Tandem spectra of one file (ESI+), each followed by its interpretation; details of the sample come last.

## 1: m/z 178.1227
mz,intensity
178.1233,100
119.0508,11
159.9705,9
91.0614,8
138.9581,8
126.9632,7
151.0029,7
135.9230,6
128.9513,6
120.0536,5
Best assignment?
Ion formula C11H16NO+; adduct and structure open. A better scan would help confirm this. Observed at 1.8 min.

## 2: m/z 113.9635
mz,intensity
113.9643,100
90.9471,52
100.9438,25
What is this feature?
Probably not a sample metabolite as such: iron adduct ion, FeC2H4NO+. A better scan would help confirm this. Observed at 2.2 min.

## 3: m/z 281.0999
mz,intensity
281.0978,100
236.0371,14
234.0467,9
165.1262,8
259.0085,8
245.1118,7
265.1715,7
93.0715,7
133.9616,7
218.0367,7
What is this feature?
Ion formula probably C12H18NaO6+. A better scan would help confirm this. Observed at 3.8 min.

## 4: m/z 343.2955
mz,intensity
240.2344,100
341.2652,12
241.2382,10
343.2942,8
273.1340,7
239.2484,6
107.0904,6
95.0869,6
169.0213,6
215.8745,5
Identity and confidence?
Ion formula C19H39N2O3+; adduct and structure open. A better scan would help confirm this. Observed at 4.7 min.

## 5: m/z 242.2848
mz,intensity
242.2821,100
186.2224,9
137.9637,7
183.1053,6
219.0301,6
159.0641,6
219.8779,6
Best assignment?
Ion formula C16H36N+; adduct and structure open. Observed at 4.7 min.

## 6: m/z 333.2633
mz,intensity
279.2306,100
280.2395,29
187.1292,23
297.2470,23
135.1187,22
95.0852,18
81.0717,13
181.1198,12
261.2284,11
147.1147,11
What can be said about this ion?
Likely formula C18H36O5 ([M+H]+, ion C18H37O5+). Likely class: Fatty Acyls. Observed at 4.7 min.
Annotated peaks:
- 279.2306 C18H31O2+ (loss of 3 H2O)
- 95.0852 C7H11+
Ranked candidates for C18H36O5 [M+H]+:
- 9,10,12-trihydroxyoctadecanoic acid, CCCCCCC(O)CC(O)C(O)CCCCCCCC(=O)O, p=5%
- Isophloionolic acid, O=C(O)CCCCCCCC(O)C(O)CCCCCCCCO, p=3%
- 9,10,13-trihydroxystearic acid, CCCCCC(O)CCC(O)C(O)CCCCCCCC(=O)O, p=3%
- other, p=89%

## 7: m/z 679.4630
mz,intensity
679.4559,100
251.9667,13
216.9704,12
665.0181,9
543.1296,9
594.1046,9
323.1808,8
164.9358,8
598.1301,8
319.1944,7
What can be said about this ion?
Ion formula probably C33H68NaO12+. This ion alone may not settle the call. Observed at 5.2 min.

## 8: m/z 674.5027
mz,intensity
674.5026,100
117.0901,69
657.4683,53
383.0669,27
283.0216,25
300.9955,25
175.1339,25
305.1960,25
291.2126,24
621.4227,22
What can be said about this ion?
Ion formula C33H72NO12+; adduct and structure open. A better scan would help confirm this. Observed at 5.3 min.

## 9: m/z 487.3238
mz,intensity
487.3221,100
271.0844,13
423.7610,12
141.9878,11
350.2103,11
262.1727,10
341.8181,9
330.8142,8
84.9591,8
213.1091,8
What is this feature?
Ion formula C24H48NaO8+; adduct and structure open. This ion alone may not settle the call. Observed at 5.3 min.

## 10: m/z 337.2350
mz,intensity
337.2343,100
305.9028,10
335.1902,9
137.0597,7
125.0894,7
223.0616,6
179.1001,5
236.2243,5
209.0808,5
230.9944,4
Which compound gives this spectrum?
Ion formula probably C20H33O4+. A better scan would help confirm this. Observed at 5.5 min.

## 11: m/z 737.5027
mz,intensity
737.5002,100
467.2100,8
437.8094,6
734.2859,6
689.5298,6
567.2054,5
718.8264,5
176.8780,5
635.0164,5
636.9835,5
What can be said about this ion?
Ion formula probably C36H74NaO13+. This ion alone may not settle the call. Observed at 5.5 min.

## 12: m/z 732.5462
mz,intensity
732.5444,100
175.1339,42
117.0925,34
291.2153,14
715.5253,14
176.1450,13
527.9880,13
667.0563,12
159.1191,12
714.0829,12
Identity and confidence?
Ion formula probably C36H78NO13+. Observed at 5.5 min.

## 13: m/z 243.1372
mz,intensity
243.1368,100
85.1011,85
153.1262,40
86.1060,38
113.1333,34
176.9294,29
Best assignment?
Ion formula probably C14H20NaO2+. A better scan would help confirm this. Observed at 5.6 min.
Annotated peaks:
- 243.1368 C14H20NaO2+ precursor
- 153.1262 C10H17O+ (loss of C4H3NaO)
- 85.1011 C6H13+

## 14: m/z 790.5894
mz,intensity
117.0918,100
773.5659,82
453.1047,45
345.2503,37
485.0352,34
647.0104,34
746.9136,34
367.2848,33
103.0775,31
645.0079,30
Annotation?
Ion formula probably C39H84NO14+. A better scan would help confirm this. Observed at 5.8 min.

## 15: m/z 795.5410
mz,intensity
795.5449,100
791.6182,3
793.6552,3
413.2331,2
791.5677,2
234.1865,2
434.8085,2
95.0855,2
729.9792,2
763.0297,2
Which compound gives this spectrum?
Ion formula probably C39H80NaO14+. This ion alone may not settle the call. Observed at 5.8 min.

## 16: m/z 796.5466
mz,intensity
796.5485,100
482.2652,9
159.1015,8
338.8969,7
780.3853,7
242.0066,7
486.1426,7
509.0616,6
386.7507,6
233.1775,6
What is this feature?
Ion formula probably C42H80NNaO9P+. This ion alone may not settle the call. Observed at 5.8 min.

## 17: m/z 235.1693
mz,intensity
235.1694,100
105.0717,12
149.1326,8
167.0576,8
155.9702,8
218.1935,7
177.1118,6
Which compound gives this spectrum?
Ion formula probably C15H23O2+. Observed at 5.9 min.

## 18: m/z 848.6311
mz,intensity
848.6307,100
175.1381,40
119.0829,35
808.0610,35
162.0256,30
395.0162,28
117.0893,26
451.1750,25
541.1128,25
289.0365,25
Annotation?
Ion formula probably C42H90NO15+. A better scan would help confirm this. Much of the strong signal is not assigned to this ion. Observed at 6.1 min.

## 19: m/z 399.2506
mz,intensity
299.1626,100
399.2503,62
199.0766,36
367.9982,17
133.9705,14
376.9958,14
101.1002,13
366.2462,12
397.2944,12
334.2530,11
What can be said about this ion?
Tentatively Tri(butoxyethyl)phosphate, CCCCOCCOP(=O)(OCCOCCCC)OCCOCCCC (C18H39O7P, [M+H]+). Observed at 6.1 min.

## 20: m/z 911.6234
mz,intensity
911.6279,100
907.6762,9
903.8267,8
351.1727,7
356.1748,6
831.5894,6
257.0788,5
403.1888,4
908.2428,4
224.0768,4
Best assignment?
Ion formula probably C45H92NaO16+. This ion alone may not settle the call. Observed at 6.3 min.

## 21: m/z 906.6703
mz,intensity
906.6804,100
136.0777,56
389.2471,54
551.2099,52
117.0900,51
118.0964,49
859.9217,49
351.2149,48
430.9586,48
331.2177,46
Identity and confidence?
Ion formula probably C45H96NO16+. A better scan would help confirm this. Much of the strong signal is not assigned to this ion. Observed at 6.3 min.

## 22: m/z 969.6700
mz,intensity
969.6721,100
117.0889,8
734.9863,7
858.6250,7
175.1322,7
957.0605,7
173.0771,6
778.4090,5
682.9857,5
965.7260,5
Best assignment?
Ion formula C48H98NaO17+; adduct and structure open. This ion alone may not settle the call. Observed at 6.5 min.

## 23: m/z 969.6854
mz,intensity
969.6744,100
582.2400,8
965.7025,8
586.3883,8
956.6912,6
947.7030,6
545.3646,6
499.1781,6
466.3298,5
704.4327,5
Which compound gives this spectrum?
Ion formula probably C54H97O14+. This ion alone may not settle the call. Observed at 6.6 min.

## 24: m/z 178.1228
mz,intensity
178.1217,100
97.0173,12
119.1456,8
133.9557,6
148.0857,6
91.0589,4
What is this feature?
Ion formula C11H16NO+; adduct and structure open. Observed at 6.6 min.

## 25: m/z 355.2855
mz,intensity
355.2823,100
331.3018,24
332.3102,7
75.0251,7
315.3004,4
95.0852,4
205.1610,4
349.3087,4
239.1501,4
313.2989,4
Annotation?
Ion formula probably C21H39O4+. A better scan would help confirm this. Observed at 6.7 min.

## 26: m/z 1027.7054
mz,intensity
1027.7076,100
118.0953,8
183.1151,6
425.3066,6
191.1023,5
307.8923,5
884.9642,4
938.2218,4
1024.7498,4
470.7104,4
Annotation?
Ion formula probably C51H104NaO18+. This ion alone may not settle the call. Observed at 6.8 min.

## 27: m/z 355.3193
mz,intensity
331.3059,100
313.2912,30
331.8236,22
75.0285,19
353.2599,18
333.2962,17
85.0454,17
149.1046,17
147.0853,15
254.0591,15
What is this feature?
Ion formula probably C22H43O3+. A better scan would help confirm this. Much of the strong signal is not assigned to this ion. Observed at 6.9 min.

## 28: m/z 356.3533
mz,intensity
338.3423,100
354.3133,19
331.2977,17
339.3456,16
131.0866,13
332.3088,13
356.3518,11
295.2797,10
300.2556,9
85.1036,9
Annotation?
Ion formula probably C22H46NO2+. Observed at 7.1 min.
Annotated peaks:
- 356.3518 C22H46NO2+ precursor
- 338.3423 C22H44NO+ (loss of H2O)

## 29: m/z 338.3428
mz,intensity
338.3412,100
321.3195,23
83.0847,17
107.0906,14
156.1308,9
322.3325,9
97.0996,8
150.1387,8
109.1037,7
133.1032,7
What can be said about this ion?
Ion formula C22H44NO+; adduct and structure open. A better scan would help confirm this. Observed at 7.1 min.

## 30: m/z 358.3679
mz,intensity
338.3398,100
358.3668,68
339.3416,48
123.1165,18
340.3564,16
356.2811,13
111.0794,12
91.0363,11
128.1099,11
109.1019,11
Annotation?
Ion formula probably C22H48NO2+. Observed at 7.1 min.

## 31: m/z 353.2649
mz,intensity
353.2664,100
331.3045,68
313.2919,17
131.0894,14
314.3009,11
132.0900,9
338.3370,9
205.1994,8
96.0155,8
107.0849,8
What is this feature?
Ion formula probably C19H38NaO4+. This ion alone may not settle the call. Much of the strong signal is not assigned to this ion. Observed at 7.1 min.

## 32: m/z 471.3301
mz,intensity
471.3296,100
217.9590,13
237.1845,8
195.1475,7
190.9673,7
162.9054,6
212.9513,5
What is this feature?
Ion formula probably C24H48NaO7+. This ion alone may not settle the call. Observed at 7.3 min.

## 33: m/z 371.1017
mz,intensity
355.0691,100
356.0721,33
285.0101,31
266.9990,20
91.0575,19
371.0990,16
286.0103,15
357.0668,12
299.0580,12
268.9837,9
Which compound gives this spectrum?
Reads as siloxane background ion. Observed at 7.6 min.

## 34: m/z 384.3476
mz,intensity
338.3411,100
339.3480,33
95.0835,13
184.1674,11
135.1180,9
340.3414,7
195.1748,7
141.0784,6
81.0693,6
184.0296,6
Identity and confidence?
Likely formula C23H45NO3 ([M+H]+, ion C23H46NO3+). Observed at 7.7 min.
Annotated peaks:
- 338.3411 C22H44NO+ (loss of CH2O2)
- 195.1748 C13H23O+
- 81.0693 C6H9+

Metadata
Instrument: maXis
Study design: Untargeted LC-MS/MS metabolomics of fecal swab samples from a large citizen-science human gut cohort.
Run type: blank
Study: AmericanGut3K dataset
